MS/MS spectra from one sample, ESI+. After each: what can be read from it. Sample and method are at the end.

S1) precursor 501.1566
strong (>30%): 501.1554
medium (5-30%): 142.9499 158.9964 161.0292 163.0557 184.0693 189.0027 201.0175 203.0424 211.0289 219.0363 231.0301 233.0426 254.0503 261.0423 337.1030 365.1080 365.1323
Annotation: Tentative composition C20H30NaO13+. A better scan would help confirm this. Eluted at 0.3 min.

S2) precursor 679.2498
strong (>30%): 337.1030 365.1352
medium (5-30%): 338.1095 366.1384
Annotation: Ranked ion formulas (unconfirmed): C33H44O13P+, score 0.32. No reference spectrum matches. Eluted at 0.6 min.

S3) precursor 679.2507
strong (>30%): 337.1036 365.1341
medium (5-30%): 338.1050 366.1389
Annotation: Ranked ion formulas (unconfirmed): C26H44N2NaO17+, score 0.09. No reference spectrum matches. Eluted at 0.7 min.

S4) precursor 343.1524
strong (>30%): 105.0332 [C7H5O+] 163.0749 [C10H11O2+]
medium (5-30%): 106.0408 [C7H6O+•] 197.0494
weak (<5%): 133.1017 [C10H13+] 181.0554 300.1929 312.1898
Annotation: Likely Di(propylene glycol) dibenzoate, CC(COCC(C)OC(=O)c1ccccc1)OC(=O)c1ccccc1 or a close isomer (C20H22O5, [M+H]+). Confidence 0.89. Eluted at 1.7 min.
Possible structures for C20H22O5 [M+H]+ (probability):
- 0.24 Di(propylene glycol) dibenzoate, CC(COCC(C)OC(=O)c1ccccc1)OC(=O)c1ccccc1
- 0.11 2-(2-benzoyloxypropoxy)propyl benzoate, CC(COC(=O)c1ccccc1)OCC(C)OC(=O)c1ccccc1
- 0.07 3-(3-benzoyloxypropoxy)propyl benzoate, O=C(OCCCOCCCOC(=O)c1ccccc1)c1ccccc1
- 0.06 2-(1-benzoyloxypropan-2-yloxy)propyl benzoate, CC(COC(=O)c1ccccc1)OC(C)COC(=O)c1ccccc1
- 0.52 other

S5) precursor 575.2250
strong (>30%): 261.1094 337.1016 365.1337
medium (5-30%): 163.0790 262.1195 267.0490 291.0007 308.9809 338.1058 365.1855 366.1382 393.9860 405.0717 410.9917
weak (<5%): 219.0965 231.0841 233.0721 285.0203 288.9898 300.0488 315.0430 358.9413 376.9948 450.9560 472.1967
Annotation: Tentative composition C31H36NaO9+. A better scan would help confirm this. Eluted at 2.8 min.

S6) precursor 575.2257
strong (>30%): 261.1097 [C13H18NaO4+] 337.1046 365.1343 [C20H22NaO5+]
medium (5-30%): 237.1079 [C11H18NaO4+] 262.1121 328.9922 338.1095 366.1371 367.1408 383.9178
weak (<5%): 149.0598 [C9H9O2+] 233.0779 [C11H14NaO4+] 269.0965 [C20H13O+] 365.3009 373.1156 399.0824 [C22H16NaO6+] 407.0751 [C22H15O8+] 558.7736
Annotation: C31H36NaO9+; most likely C31H36O9 as [M+Na]+. No structure assigned. Confidence 0.78. Eluted at 2.8 min.

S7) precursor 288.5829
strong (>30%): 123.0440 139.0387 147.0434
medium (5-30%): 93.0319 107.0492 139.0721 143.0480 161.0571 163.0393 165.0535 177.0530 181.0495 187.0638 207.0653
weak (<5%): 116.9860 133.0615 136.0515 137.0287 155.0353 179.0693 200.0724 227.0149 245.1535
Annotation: No confident formula. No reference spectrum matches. Eluted at 3.0 min.

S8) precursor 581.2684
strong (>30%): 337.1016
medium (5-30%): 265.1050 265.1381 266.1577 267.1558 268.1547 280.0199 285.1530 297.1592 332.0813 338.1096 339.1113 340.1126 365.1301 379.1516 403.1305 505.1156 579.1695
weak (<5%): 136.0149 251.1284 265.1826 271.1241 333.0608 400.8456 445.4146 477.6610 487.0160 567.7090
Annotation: Tentative composition C31H42NaO9+. A better scan would help confirm this. Eluted at 3.3 min.

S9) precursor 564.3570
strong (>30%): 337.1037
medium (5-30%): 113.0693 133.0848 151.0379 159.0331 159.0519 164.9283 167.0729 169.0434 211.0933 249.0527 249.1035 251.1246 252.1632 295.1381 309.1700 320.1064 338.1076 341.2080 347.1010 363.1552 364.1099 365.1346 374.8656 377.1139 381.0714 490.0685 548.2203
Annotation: Tentative composition C24H54NO13+. A better scan would help confirm this. Some main peaks are unassigned, so the spectrum may be mixed. Eluted at 3.4 min.

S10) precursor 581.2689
strong (>30%): 267.1564 [C13H24NaO4+] 337.1035 [C18H18NaO5+]
medium (5-30%): 265.1369 268.1612 338.1127 365.1330 [C20H22NaO5+]
weak (<5%): 149.0581 209.1184 267.2678 [C18H35O+]
Annotation: C31H42NaO9+; most likely C31H42O9 as [M+Na]+. No structure assigned. A better scan would help confirm this. Confidence 0.71. Eluted at 3.4 min.

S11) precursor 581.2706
strong (>30%): 267.1545 [C13H24NaO4+] 337.1049 365.1406
medium (5-30%): 135.0522 181.0497 [C9H9O4+] 224.8748 243.1072 [C8H19O8+] 260.1023 264.0387 265.0988 265.1378 266.1377 268.1625 269.1745 [C15H25O4+] 273.1245 [C18H18NaO+] 293.0557 331.2191 338.1067 339.1160 339.1456 367.1573 422.9069 554.8720
weak (<5%): 113.0201 [C3H6NaO3+] 333.1646 [C17H26NaO5+] 341.2191 373.0629 435.1037
Annotation: C31H42NaO9+; most likely C31H42O9 as [M+Na]+. No structure assigned. A better scan would help confirm this. Confidence 0.72. Eluted at 3.5 min.

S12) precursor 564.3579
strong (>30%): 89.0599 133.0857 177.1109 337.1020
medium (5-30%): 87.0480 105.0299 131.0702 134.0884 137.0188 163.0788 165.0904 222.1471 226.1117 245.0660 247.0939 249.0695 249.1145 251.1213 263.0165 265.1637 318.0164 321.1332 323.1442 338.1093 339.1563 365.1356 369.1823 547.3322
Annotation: Composition C24H54NO13+; not identified further. Eluted at 3.5 min.

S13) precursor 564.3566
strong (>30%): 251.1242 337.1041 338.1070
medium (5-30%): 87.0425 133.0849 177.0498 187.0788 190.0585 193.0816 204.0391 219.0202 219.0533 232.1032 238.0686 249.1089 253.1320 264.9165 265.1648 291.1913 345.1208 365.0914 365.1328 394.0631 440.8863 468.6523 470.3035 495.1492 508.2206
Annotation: Tentative composition C24H54NO13+. A better scan would help confirm this. Some main peaks are unassigned, so the spectrum may be mixed. Eluted at 3.5 min.

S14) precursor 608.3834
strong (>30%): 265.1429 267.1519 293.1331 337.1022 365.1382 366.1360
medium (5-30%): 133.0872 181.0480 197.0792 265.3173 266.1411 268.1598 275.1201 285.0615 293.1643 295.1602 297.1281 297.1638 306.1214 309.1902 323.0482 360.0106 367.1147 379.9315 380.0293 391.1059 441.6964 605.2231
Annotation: Tentative composition C26H58NO14+. A better scan would help confirm this. Some main peaks are unassigned, so the spectrum may be mixed. Eluted at 3.5 min.

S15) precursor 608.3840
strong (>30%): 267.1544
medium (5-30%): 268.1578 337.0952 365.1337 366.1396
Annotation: Tentative composition C26H58NO14+. A better scan would help confirm this. Some main peaks are unassigned, so the spectrum may be mixed. Eluted at 3.6 min.

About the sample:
Source: Homo sapiens
Instrument: maXis
Study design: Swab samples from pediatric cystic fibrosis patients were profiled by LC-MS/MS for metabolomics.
Method: maXis LC-MS/MS
Clinical group: pediatric cystic fibrosis
Dataset: Pediatric CF samples
